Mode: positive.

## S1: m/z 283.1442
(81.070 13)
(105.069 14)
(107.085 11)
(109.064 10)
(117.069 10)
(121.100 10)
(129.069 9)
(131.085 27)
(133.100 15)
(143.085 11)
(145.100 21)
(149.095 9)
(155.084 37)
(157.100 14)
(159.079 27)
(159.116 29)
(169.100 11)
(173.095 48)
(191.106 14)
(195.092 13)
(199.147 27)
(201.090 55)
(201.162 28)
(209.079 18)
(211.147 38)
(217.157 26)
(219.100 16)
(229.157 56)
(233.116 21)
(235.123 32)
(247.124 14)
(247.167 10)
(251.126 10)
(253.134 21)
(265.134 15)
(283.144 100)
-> Best ion formula, uncertain: C16H24ClO2+. (p = 0.59). tR 8.3 min.
Peak assignments: 81.070 C6H9+; 105.069 C8H9+; 107.085 C8H11+; 109.064 C7H9O+; 117.069 C9H9+; 121.100 C9H13+; 129.069 C10H9+; 131.085 C10H11+; 133.100 C10H13+; 143.085 C11H11+; 145.100 C11H13+; 149.095 C10H13O+; 155.084 C12H11+; 159.116 C12H15+; 169.100 C13H13+; 191.106 C12H15O2+; 195.092 C12H16Cl+; 199.147 C15H19+; 201.162 C15H21+; 211.147 C16H19+; 217.157 C15H21O+; 229.157 C16H21O+; 235.123 C15H20Cl+; 247.124 C16H20Cl+; 247.167 C16H23O2+; 253.134 C15H22ClO+; 265.134 C16H22ClO+; 283.144 C16H24ClO2+ precursor

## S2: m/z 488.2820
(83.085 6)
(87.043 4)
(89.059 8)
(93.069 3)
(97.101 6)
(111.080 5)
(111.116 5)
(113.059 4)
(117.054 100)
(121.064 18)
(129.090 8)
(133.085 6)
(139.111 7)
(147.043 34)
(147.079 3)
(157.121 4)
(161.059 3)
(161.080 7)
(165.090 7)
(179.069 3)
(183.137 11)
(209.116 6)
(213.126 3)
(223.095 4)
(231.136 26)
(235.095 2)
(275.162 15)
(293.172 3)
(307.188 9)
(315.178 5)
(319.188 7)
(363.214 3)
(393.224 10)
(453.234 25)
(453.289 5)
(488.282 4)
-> Best ion formula, uncertain: C24H42NO9+. (p = 0.56). tR 8.5 min.
Peak assignments: 83.085 C6H11+; 87.043 C4H7O2+; 89.059 C4H9O2+; 97.101 C7H13+; 111.080 C7H11O+; 111.116 C8H15+; 113.059 C6H9O2+; 117.054 C5H9O3+; 121.064 C8H9O+; 129.090 C7H13O2+; 133.085 C6H13O3+; 139.111 C9H15O+; 147.043 C9H7O2+; 161.080 C7H13O4+; 165.090 C10H13O2+; 183.137 C11H19O2+; 209.116 C12H17O3+; 223.095 C12H15O4+; 231.136 C15H19O2+; 307.188 C18H27O4+; 315.178 C16H27O6+; 393.224 C22H33O6+; 488.282 C24H42NO9+ precursor

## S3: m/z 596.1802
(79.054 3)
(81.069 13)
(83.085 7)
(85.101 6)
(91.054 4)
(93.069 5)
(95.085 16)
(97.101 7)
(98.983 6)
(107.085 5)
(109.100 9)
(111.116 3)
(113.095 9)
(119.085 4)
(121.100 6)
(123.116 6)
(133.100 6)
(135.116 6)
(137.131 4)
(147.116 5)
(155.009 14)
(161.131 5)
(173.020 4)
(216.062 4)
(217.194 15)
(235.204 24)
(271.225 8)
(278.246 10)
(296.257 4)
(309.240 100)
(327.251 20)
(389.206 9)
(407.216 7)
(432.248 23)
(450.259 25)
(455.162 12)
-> Mass differences fit C2H8NO4P to 455.162. Small ions: 135.116 C10H15+, 133.100 C10H13+, 123.116 C9H15+, 121.100 C9H13+, 113.095 C7H13O+, 109.100 C8H13+, 107.085 C8H11+, 97.101 C7H13+, 95.085 C7H11+, 85.101 C6H13+, 83.085 C6H11+, 81.069 C6H9+. tR 8.7 min.

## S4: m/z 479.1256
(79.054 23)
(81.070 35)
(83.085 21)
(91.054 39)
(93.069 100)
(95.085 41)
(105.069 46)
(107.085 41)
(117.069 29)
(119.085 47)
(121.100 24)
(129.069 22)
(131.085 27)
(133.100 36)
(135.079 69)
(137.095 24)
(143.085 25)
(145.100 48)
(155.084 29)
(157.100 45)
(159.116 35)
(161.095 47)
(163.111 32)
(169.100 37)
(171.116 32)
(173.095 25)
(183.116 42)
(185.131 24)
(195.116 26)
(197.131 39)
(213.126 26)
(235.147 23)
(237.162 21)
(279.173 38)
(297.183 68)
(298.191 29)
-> Small ions: 171.116 C13H15+, 169.100 C13H13+, 163.111 C11H15O+, 159.116 C12H15+, 157.100 C12H13+, 155.084 C12H11+, 145.100 C11H13+, 143.085 C11H11+, 137.095 C9H13O+, 135.079 C9H11O+, 133.100 C10H13+, 131.085 C10H11+, 129.069 C10H9+, 121.100 C9H13+, 119.085 C9H11+, 117.069 C9H9+, 107.085 C8H11+, 105.069 C8H9+, 95.085 C7H11+, 93.069 C7H9+, 91.054 C7H7+, 83.085 C6H11+, 81.070 C6H9+, 79.054 C6H7+. Often a marker: 91.054 (benzyl or tropylium); isomers are possible. tR 8.2 min.

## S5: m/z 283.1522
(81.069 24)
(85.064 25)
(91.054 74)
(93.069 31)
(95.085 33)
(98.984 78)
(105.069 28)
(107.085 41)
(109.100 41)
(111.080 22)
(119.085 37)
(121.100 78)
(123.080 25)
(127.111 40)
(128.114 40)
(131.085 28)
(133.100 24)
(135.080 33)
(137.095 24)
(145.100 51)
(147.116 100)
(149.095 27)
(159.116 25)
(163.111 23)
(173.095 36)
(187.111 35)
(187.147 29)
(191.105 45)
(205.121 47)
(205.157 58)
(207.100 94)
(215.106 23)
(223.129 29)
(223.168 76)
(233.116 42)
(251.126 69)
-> C15H23O5+; most likely C15H22O5 as [M+H]+. No structure assigned. (p = 0.83). tR 8.0 min.
Peak assignments: 81.069 C6H9+; 85.064 C5H9O+; 91.054 C7H7+; 93.069 C7H9+; 95.085 C7H11+; 105.069 C8H9+; 107.085 C8H11+; 109.100 C8H13+; 111.080 C7H11O+; 119.085 C9H11+; 121.100 C9H13+; 123.080 C8H11O+; 127.111 C8H15O+; 131.085 C10H11+; 133.100 C10H13+; 135.080 C9H11O+; 137.095 C9H13O+; 145.100 C11H13+; 147.116 C11H15+; 149.095 C10H13O+; 159.116 C12H15+; 163.111 C11H15O+; 173.095 C12H13O+; 187.111 C13H15O+; 187.147 C14H19+; 191.105 C12H15O2+; 205.121 C13H17O2+; 205.157 C14H21O+; 207.100 C12H15O3+; 215.106 C14H15O2+; 233.116 C14H17O3+; 251.126 C14H19O4+

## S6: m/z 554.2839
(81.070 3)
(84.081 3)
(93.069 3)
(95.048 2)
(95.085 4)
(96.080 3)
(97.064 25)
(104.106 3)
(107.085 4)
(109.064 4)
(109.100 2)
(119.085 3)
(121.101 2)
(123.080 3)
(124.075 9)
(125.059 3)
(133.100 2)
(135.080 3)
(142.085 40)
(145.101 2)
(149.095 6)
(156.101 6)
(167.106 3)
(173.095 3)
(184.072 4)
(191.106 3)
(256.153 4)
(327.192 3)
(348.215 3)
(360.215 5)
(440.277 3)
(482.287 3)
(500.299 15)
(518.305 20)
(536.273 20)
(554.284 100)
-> Mass differences fit H2O to 536.273. Small ions: 167.106 C10H15O2+, 156.101 C8H14NO2+, 149.095 C10H13O+, 142.085 C7H12NO2+, 135.080 C9H11O+, 133.100 C10H13+, 125.059 C7H9O2+, 124.075 C7H10NO+, 123.080 C8H11O+, 121.101 C9H13+, 119.085 C9H11+, 109.100 C8H13+, 109.064 C7H9O+, 107.085 C8H11+, 104.106 C5H14NO+, 97.064 C6H9O+, 96.080 C6H10N+, 95.085 C7H11+, 95.048 C6H7O+, 93.069 C7H9+, 84.081 C5H10N+, 81.070 C6H9+. tR 8.3 min.

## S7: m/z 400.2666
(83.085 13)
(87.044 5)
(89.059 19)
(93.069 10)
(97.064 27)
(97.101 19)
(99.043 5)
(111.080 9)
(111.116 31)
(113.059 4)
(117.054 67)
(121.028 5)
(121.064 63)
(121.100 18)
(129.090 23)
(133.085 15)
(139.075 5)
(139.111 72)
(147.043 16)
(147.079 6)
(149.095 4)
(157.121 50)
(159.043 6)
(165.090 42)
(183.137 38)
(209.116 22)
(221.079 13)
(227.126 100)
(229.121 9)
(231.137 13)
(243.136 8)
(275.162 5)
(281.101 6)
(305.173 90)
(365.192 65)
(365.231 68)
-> C21H38NO6+; most likely C21H34O6 as [M+NH4]+. No structure assigned. (p = 0.79). tR 8.6 min.
Peak assignments: 83.085 C6H11+; 87.044 C4H7O2+; 93.069 C7H9+; 97.064 C6H9O+; 97.101 C7H13+; 99.043 C5H7O2+; 111.080 C7H11O+; 111.116 C8H15+; 113.059 C6H9O2+; 117.054 C5H9O3+; 121.028 C7H5O2+; 121.064 C8H9O+; 121.100 C9H13+; 129.090 C7H13O2+; 139.075 C8H11O2+; 139.111 C9H15O+; 147.043 C9H7O2+; 147.079 C10H11O+; 149.095 C10H13O+; 157.121 C9H17O2+; 159.043 C10H7O2+; 165.090 C10H13O2+; 183.137 C11H19O2+; 209.116 C12H17O3+; 227.126 C12H19O4+; 305.173 C18H25O4+; 365.231 C21H33O5+

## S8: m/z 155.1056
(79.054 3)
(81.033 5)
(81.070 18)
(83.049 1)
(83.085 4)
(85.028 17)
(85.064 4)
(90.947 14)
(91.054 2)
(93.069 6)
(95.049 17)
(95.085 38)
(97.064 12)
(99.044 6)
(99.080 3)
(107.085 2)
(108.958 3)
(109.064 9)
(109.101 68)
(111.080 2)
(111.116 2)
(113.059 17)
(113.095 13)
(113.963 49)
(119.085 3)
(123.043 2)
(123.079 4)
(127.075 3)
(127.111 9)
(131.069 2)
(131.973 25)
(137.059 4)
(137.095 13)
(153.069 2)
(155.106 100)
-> C9H15O2+; most likely C9H14O2 as [M+H]+. No structure assigned. (p = 0.84). tR 7.9 min.
Peak assignments: 81.033 C5H5O+; 81.070 C6H9+; 83.085 C6H11+; 85.028 C4H5O2+; 85.064 C5H9O+; 93.069 C7H9+; 95.049 C6H7O+; 95.085 C7H11+; 97.064 C6H9O+; 99.044 C5H7O2+; 109.064 C7H9O+; 109.101 C8H13+; 113.059 C6H9O2+; 113.095 C7H13O+; 119.085 C9H11+; 123.079 C8H11O+; 127.111 C8H15O+; 137.095 C9H13O+; 155.106 C9H15O2+ precursor
Structure candidates for C9H14O2 [M+H]+, most likely first: 4-Oxo-2-nonenal, CCCCCC(=O)C=CC=O: 0.13; 5-pentyl-3H-furan-2-one, CCCCCC1=CCC(=O)O1: 0.10; 2-propan-2-ylcyclohexane-1,4-dione, CC(C)C1CC(=O)CCC1=O: 0.03; none of these: 0.74

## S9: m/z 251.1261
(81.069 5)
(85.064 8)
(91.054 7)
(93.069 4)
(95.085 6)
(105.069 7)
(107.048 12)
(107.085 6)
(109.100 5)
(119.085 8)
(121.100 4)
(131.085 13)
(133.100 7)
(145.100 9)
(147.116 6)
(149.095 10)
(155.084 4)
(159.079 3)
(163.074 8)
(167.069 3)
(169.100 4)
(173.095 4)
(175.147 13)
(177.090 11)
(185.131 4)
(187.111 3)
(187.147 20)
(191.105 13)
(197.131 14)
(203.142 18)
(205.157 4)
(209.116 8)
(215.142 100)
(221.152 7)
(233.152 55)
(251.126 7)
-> Best ion formula, uncertain: C14H19O4+. Much of the strong signal is not assigned to this ion. tR 8.2 min.

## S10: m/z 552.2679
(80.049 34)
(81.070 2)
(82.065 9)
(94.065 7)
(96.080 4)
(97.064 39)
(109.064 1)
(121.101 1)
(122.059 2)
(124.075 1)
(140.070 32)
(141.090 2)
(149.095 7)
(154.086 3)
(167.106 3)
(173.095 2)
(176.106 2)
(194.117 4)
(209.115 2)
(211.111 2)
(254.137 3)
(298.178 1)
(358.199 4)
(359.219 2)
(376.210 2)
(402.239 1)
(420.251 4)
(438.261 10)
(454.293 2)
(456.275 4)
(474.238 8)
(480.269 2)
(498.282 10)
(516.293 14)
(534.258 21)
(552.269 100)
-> Mass differences fit H2O to 534.258, HCl to 516.293. Small ions: 167.106 C10H15O2+, 154.086 C8H12NO2+, 149.095 C10H13O+, 141.090 C8H13O2+, 140.070 C7H10NO2+, 97.064 C6H9O+, 96.080 C6H10N+, 94.065 C6H8N+, 82.065 C5H8N+, 80.049 C5H6N+. Formula candidates: C29H43ClNO7+ 0.09. tR 8.1 min.

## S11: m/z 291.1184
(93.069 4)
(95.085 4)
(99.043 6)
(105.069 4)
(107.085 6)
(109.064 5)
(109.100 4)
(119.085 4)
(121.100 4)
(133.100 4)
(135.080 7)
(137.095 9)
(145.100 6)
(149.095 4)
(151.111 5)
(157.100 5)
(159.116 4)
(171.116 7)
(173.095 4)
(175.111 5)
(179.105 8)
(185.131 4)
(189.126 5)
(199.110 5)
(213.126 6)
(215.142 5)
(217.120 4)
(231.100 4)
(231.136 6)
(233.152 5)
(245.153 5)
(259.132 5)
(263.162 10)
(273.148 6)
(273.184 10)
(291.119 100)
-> C14H20NaO5+; most likely C14H20O5 as [M+Na]+. No structure assigned. (p = 0.70). tR 7.9 min.
Peak assignments: 93.069 C7H9+; 95.085 C7H11+; 99.043 C5H7O2+; 105.069 C8H9+; 107.085 C8H11+; 109.064 C7H9O+; 109.100 C8H13+; 119.085 C9H11+; 121.100 C9H13+; 133.100 C10H13+; 135.080 C9H11O+; 137.095 C9H13O+; 145.100 C11H13+; 149.095 C10H13O+; 151.111 C10H15O+; 157.100 C12H13+; 159.116 C12H15+; 171.116 C13H15+; 173.095 C12H13O+; 175.111 C12H15O+; 179.105 C11H15O2+; 189.126 C13H17O+; 199.110 C14H15O+; 217.120 C14H17O2+; 231.100 C14H15O3+; 291.119 C14H20NaO5+ precursor

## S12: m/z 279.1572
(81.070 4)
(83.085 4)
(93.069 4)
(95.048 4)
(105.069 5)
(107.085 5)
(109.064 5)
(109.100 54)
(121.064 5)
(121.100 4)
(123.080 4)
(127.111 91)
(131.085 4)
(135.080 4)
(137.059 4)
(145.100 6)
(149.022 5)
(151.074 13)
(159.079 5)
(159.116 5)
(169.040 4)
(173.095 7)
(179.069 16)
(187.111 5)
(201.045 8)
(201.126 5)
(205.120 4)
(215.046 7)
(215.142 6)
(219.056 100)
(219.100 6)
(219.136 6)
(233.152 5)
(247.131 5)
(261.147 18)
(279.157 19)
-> C16H23O4+; most likely C16H22O4 as [M+H]+. No structure assigned. (p = 0.91). tR 8.1 min.
Peak assignments: 81.070 C6H9+; 83.085 C6H11+; 105.069 C8H9+; 107.085 C8H11+; 109.064 C7H9O+; 109.100 C8H13+; 121.064 C8H9O+; 121.100 C9H13+; 127.111 C8H15O+; 131.085 C10H11+; 135.080 C9H11O+; 145.100 C11H13+; 149.022 C8H5O3+; 151.074 C9H11O2+; 159.079 C11H11O+; 159.116 C12H15+; 173.095 C12H13O+; 179.069 C10H11O3+; 187.111 C13H15O+; 201.126 C14H17O+; 215.142 C15H19O+; 219.100 C13H15O3+; 219.136 C14H19O2+; 233.152 C15H21O2+; 247.131 C15H19O3+; 261.147 C16H21O3+; 279.157 C16H23O4+ precursor

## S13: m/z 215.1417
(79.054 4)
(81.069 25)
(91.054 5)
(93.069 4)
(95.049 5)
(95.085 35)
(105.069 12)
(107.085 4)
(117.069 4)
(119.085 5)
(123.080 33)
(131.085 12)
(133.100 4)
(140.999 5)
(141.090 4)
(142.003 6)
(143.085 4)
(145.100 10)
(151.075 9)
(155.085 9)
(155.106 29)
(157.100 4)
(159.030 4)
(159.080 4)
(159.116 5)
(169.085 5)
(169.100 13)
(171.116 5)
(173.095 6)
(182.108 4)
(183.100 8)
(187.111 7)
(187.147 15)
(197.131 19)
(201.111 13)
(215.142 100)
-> Likely C=C1C(=O)OC2CC3(C)CCCC(=C)C3CC12 (C15H20O2, [M+H-H2O]+). (p = 0.75). tR 8.2 min.
Peak assignments: 79.054 C6H7+; 81.069 C6H9+; 91.054 C7H7+; 93.069 C7H9+; 95.049 C6H7O+; 95.085 C7H11+; 105.069 C8H9+; 107.085 C8H11+; 117.069 C9H9+; 119.085 C9H11+; 123.080 C8H11O+; 131.085 C10H11+; 133.100 C10H13+; 143.085 C11H11+; 145.100 C11H13+; 155.085 C12H11+; 157.100 C12H13+; 159.080 C11H11O+; 159.116 C12H15+; 169.100 C13H13+; 171.116 C13H15+; 173.095 C12H13O+; 182.108 C14H14+•; 187.111 C13H15O+; 187.147 C14H19+; 197.131 C15H17+; 215.142 C15H19O+ precursor
Structure candidates for C15H20O2 [M+H-H2O]+, most likely first: C=C1C(=O)OC2CC3(C)CCCC(=C)C3CC12: 0.75; C=C(C(=O)O)C1CCC(=C)C2CCC(=C)C2C1: 0.03; none of these: 0.22

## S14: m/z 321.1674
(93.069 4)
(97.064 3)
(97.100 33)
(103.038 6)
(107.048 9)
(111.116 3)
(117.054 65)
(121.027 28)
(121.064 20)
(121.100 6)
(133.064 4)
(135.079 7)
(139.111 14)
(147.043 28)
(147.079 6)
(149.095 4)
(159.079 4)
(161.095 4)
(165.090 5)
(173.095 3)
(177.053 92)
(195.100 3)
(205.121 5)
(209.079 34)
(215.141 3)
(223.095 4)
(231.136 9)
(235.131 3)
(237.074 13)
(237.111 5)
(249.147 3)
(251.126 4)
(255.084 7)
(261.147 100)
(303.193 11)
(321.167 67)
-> Best ion formula, uncertain: C18H25O5+. (p = 0.84). tR 8.6 min.
Peak assignments: 93.069 C7H9+; 97.100 C7H13+; 103.038 C4H7O3+; 107.048 C7H7O+; 117.054 C5H9O3+; 121.027 C7H5O2+; 121.064 C8H9O+; 121.100 C9H13+; 135.079 C9H11O+; 139.111 C9H15O+; 147.043 C9H7O2+; 147.079 C10H11O+; 149.095 C10H13O+; 161.095 C11H13O+; 165.090 C10H13O2+; 177.053 C10H9O3+; 205.121 C13H17O2+; 209.079 C11H13O4+; 231.136 C15H19O2+; 237.074 C12H13O5+; 237.111 C13H17O4+; 261.147 C16H21O3+; 321.167 C18H25O5+ precursor

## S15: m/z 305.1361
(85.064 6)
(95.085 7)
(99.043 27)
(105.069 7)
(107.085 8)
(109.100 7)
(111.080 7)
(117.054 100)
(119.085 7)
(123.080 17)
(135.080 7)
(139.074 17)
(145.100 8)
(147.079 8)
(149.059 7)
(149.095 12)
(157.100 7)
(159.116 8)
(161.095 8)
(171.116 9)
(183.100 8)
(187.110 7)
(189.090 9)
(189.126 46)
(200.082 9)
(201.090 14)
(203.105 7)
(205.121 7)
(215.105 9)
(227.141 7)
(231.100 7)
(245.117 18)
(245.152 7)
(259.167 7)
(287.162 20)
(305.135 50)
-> Formula candidates: C17H21O5+ 0.71. If C17H21O5+: peaks explained: 231.100 C14H15O3+, 227.141 C16H19O+, 215.105 C14H15O2+, 205.121 C13H17O2+, 203.105 C13H15O2+, 201.090 C13H13O2+, 189.126 C13H17O+, 189.090 C12H13O2+, 187.110 C13H15O+, 183.100 C10H15O3+, 171.116 C13H15+, 161.095 C11H13O+, 159.116 C12H15+, 157.100 C12H13+, 149.095 C10H13O+, 149.059 C9H9O2+, 147.079 C10H11O+, 145.100 C11H13+, 139.074 C8H11O2+, 135.080 C9H11O+, 123.080 C8H11O+, 119.085 C9H11+, 117.054 C5H9O3+, 111.080 C7H11O+, 109.100 C8H13+, 107.085 C8H11+, 105.069 C8H9+, 99.043 C5H7O2+, 95.085 C7H11+, 85.064 C5H9O+. tR 8.0 min.

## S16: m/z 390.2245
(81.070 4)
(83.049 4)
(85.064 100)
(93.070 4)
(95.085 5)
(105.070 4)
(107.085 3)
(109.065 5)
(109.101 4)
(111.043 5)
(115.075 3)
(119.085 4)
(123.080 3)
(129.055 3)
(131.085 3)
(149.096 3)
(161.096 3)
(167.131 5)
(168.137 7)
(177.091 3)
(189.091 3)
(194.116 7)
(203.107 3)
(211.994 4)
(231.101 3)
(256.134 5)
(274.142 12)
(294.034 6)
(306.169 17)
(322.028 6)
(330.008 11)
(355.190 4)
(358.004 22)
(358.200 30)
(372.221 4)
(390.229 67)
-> Formula candidates: C22H32NO5+ 0.66. If C22H32NO5+: fragments: 358.200 C21H28NO4+, 306.169 C17H24NO4+, 274.142 C16H20NO3+, 194.116 C11H16NO2+, 168.137 C10H18NO+, 119.085 C9H11+, 111.043 C6H7O2+, 109.065 C7H9O+, 95.085 C7H11+, 85.064 C5H9O+, 83.049 C5H7O+. tR 7.9 min.

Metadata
Source given for the study: environmental samples
Mass spectrometer: Q Exactive
Preparation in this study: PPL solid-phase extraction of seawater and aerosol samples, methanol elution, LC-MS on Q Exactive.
Time: bloom 3
Material: seawater dissolved organic matter
Extract: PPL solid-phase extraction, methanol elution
Project: IIN - MART2018 Sea Spray Aerosol
Repository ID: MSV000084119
